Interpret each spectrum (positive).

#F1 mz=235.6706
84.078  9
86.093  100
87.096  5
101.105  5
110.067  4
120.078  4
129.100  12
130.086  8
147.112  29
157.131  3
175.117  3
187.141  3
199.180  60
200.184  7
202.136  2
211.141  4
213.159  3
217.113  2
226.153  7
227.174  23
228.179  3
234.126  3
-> Formula: undetermined. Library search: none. RT 2.0 min.

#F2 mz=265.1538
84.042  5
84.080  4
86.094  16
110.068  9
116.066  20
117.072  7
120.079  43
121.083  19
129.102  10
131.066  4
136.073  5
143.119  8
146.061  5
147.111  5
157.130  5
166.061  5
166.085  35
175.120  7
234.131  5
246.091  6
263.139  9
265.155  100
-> Ion formula C14H21N2O3+; adduct and structure open. A better scan would help confirm this. RT 2.2 min.

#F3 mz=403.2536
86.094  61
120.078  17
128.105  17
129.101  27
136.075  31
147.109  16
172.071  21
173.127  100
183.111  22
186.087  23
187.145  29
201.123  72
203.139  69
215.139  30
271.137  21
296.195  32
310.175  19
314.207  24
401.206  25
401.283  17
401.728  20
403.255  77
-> Small ions: 173.127 C8H17N2O2+, 172.071 C6H10N3O3+, 136.075 C8H10NO+, 129.101 C6H13N2O+. Commonly read as 136.075 (tyrosine immonium), though other structures fit. Formula: undetermined. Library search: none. RT 2.2 min.

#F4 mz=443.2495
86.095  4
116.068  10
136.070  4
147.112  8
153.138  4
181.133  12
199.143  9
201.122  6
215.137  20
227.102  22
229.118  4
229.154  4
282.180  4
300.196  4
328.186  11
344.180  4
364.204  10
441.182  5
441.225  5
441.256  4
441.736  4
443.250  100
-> Best ion formula, uncertain: C20H35N4O7+. Confidence 0.56. RT 2.1 min.
Peaks:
  443.250 = precursor
  344.180 = C15H26N3O6+ (loss of C5H9NO)
  328.186 = C15H26N3O5+ (loss of C5H9NO2)
  282.180 = C14H24N3O3+ (loss of C6H11NO4)
  229.154 = C11H21N2O3+
  229.118 = C10H17N2O4+
  227.102 = C10H15N2O4+
  215.137 = C10H19N2O3+
  201.122 = C9H17N2O3+
  199.143 = C10H19N2O2+
  181.133 = C10H17N2O+
  153.138 = C9H17N2+
  147.112 = C6H15N2O2+
  136.070 = C3H10N3O3+
  86.095 = C5H12N+

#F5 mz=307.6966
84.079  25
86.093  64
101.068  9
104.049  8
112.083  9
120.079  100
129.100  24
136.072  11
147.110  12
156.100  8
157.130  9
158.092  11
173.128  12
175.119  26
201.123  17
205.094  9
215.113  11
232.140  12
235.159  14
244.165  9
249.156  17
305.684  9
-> Small ions: 104.049 C7H6N+. Formula: undetermined. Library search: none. RT 2.2 min.

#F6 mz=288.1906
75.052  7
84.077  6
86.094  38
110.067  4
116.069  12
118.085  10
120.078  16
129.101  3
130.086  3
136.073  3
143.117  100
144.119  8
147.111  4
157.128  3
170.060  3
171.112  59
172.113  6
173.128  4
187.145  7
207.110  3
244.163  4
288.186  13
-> Ion C13H26N3O4+, likely [M+H]+ of C13H25N3O4; structure open. A better scan would help confirm this. Confidence 0.74. RT 2.2 min.
Candidates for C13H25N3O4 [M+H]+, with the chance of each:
  Ile-Gly-Val, CCC(C)C(N)C(=O)NCC(=O)NC(C(=O)O)C(C)C 0.10
  Gly-Ile-Val, CCC(C)C(NC(=O)CN)C(=O)NC(C(=O)O)C(C)C 0.06
  Gly-Leu-Val, CC(C)CC(NC(=O)CN)C(=O)NC(C(=O)O)C(C)C 0.04
  Leu-Gly-Val, CC(C)CC(N)C(=O)NCC(=O)NC(C(=O)O)C(C)C 0.04
  not listed 0.76
Peaks:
  173.128 = C8H17N2O2+ (loss of C5H9NO2)
  171.112 = C8H15N2O2+ (loss of C5H11NO2)
  147.111 = C6H15N2O2+ (loss of C7H11NO2)
  143.117 = C7H15N2O+ (loss of C6H11NO3)
  118.085 = C5H12NO2+ (loss of C8H14N2O2)

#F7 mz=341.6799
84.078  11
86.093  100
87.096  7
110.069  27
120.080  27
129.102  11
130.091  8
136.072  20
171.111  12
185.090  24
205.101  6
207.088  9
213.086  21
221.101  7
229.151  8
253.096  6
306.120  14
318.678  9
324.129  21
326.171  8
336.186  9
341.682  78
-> Small ions: 129.102 C6H13N2O+, 120.080 C8H10N+. Commonly read as 120.080 (phenylalanine immonium), though other structures fit. Formula: undetermined. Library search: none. RT 2.1 min.

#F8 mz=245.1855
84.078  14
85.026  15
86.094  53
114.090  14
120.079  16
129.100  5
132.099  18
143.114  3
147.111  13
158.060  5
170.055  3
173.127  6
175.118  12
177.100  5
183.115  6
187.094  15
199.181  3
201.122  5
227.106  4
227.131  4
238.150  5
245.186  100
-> Best ion formula, uncertain: C12H25N2O3+. RT 2.2 min.

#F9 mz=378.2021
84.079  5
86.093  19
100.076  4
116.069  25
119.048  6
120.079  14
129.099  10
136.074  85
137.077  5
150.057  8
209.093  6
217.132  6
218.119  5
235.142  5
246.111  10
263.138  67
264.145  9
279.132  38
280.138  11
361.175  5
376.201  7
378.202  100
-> Best ion formula, uncertain: C19H28N3O5+. A better scan would help confirm this. Confidence 0.70. RT 2.1 min.
Candidates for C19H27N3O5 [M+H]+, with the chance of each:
  Val-Tyr-Pro, CC(C)C(N)C(=O)NC(Cc1ccc(O)cc1)C(=O)N1CCCC1C(=O)O 0.24
  Tyr-Val-Pro, CC(C)C(NC(=O)C(N)Cc1ccc(O)cc1)C(=O)N1CCCC1C(=O)O 0.03
  not listed 0.73
Peaks:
  378.202 = precursor
  264.145 = C14H20N2O3+•
  263.138 = C14H19N2O3+ (loss of C5H9NO2)
  246.111 = C14H16NO3+ (loss of C5H12N2O2)
  217.132 = C13H17N2O+ (loss of C6H11NO4)
  136.074 = C8H10NO+
  119.048 = C8H7O+
  100.076 = C5H10NO+

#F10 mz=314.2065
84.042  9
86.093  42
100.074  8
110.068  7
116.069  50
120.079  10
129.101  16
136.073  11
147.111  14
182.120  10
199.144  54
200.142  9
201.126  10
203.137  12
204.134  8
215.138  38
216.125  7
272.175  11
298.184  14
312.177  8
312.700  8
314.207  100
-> Best ion formula, uncertain: C15H28N3O4+. A better scan would help confirm this. RT 2.1 min.

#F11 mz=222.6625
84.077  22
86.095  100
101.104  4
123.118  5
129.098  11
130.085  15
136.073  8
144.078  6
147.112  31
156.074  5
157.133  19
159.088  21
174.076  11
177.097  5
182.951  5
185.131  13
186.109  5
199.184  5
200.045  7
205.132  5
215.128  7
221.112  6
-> Formula: undetermined. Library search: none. RT 2.1 min.

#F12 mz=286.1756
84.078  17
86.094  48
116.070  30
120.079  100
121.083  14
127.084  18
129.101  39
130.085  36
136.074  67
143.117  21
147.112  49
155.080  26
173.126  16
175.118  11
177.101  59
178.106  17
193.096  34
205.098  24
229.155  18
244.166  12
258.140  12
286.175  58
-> Ion C13H24N3O4+, likely [M+H]+ of C13H23N3O4; structure open. RT 2.1 min.

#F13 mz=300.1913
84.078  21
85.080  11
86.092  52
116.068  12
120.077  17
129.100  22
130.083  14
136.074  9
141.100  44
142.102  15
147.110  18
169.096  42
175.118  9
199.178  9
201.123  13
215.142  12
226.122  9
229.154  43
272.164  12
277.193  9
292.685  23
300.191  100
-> Ion formula C14H26N3O4+; adduct and structure open. A better scan would help confirm this. RT 2.1 min.

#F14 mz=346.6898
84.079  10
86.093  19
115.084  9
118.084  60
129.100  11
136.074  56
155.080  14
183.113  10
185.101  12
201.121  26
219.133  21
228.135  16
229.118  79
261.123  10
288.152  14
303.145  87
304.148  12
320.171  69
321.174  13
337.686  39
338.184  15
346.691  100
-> Formula: undetermined. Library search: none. RT 2.0 min.

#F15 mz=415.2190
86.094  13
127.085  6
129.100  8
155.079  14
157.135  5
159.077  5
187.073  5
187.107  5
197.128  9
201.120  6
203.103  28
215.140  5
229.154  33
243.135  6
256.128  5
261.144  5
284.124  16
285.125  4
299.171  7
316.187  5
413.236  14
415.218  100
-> Ion C18H31N4O7+, likely [M+H]+ of C18H30N4O7; structure open. Class: Polypeptides. A better scan would help confirm this. Confidence 0.85. RT 2.0 min.
Peaks:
  415.218 = precursor
  261.144 = C11H21N2O5+ (loss of C7H10N2O2)
  256.128 = C11H18N3O4+ (loss of C7H13NO3)
  229.154 = C11H21N2O3+ (loss of C7H10N2O4)
  215.140 = C13H17N3+•
  203.103 = C11H13N3O+•
  197.128 = C10H17N2O2+
  187.107 = C8H15N2O3+
  187.073 = C10H9N3O+•
  159.077 = C6H11N2O3+
  127.085 = C6H11N2O+

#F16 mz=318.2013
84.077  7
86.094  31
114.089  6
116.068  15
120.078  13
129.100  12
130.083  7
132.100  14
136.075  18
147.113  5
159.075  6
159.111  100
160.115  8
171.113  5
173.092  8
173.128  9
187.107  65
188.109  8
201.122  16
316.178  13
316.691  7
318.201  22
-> Ion C14H28N3O5+, likely [M+H]+ of C14H27N3O5; structure open. A better scan would help confirm this. Confidence 0.92. RT 2.2 min.
Peaks:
  318.201 = precursor
  201.122 = C9H17N2O3+ (loss of C5H11NO2)
  187.107 = C8H15N2O3+ (loss of C6H13NO2)
  173.128 = C8H17N2O2+ (loss of C6H11NO3)
  171.113 = C8H15N2O2+ (loss of C6H13NO3)
  159.111 = C7H15N2O2+ (loss of C7H13NO3)
  159.075 = C6H11N2O3+ (loss of C8H17NO2)
  147.113 = C6H15N2O2+ (loss of C8H13NO3)
  136.075 = C8H10NO+ (loss of C6H18N2O4)

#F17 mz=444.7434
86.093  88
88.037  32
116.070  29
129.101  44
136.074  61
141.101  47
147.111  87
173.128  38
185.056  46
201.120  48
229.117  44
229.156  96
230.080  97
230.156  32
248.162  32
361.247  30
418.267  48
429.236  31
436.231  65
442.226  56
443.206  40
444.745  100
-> Small ions: 173.128 C8H17N2O2+, 141.101 C7H13N2O+, 116.070 C5H10NO2+. Formula: undetermined. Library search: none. RT 2.1 min.

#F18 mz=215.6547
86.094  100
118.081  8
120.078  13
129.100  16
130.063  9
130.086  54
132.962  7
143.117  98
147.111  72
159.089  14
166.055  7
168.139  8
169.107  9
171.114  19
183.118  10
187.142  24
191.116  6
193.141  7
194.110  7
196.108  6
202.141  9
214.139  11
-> Formula: undetermined. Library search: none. RT 2.0 min.

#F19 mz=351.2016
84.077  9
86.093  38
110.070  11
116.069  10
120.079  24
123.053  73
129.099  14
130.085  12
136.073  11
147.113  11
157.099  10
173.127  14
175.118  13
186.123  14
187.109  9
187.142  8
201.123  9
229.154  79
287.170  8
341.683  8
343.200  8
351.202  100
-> Ion C17H27N4O4+, likely [M+H]+ of C17H26N4O4; structure open. Class: Carboxylic acids and derivatives. A better scan would help confirm this. Confidence 0.85. RT 2.2 min.
Peaks:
  351.202 = precursor
  287.170 = C12H23N4O4+ (loss of C5H4)
  229.154 = C11H21N2O3+ (loss of C6H6N2O)
  201.123 = C9H17N2O3+ (loss of C8H10N2O)
  187.109 = C11H13N3+•
  186.123 = C8H16N3O2+ (loss of C9H11NO2)
  175.118 = C6H15N4O2+ (loss of C11H12O2)
  147.113 = C6H15N2O2+
  136.073 = C6H8N4+•
  130.085 = C6H12NO2+

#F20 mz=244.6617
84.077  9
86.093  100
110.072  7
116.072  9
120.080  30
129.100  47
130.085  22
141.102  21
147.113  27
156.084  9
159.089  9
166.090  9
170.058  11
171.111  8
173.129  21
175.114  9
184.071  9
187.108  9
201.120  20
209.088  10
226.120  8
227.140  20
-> Formula: undetermined. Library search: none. RT 2.1 min.

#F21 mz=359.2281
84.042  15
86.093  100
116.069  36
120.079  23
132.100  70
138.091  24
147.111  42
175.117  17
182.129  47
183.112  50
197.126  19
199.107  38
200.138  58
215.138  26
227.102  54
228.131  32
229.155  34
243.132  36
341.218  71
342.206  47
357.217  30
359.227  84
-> Ion C16H31N4O5+, likely [M+H]+ of C16H30N4O5; structure open. A better scan would help confirm this. Confidence 0.91. RT 2.2 min.
Peaks:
  359.227 = precursor
  243.132 = C11H19N2O4+ (loss of C5H12N2O)
  227.102 = C10H15N2O4+ (loss of C6H16N2O)
  215.138 = C10H19N2O3+ (loss of C6H12N2O2)
  200.138 = C9H18N3O2+ (loss of C7H13NO3)
  199.107 = C9H15N2O3+ (loss of C7H16N2O2)
  183.112 = C9H15N2O2+ (loss of C7H16N2O3)
  175.117 = C6H15N4O2+ (loss of C10H16O3)
  147.111 = C6H15N2O2+
  138.091 = C8H12NO+
  116.069 = C5H10NO2+

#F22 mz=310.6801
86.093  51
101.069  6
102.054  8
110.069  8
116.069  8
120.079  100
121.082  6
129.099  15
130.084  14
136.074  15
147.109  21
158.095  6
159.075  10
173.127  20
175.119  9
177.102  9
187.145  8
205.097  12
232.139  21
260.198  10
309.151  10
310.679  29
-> Small ions: 102.054 C4H8NO2+. Formula: undetermined. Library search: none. RT 2.2 min.

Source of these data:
Organism: Mus musculus
Instrument: maXis
Preparation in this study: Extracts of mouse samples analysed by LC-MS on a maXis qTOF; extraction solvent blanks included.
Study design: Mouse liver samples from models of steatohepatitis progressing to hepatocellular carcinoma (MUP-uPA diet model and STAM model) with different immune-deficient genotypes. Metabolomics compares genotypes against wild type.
Sample metadata: genotype: Iga knockout; model: MUP-uPA
Data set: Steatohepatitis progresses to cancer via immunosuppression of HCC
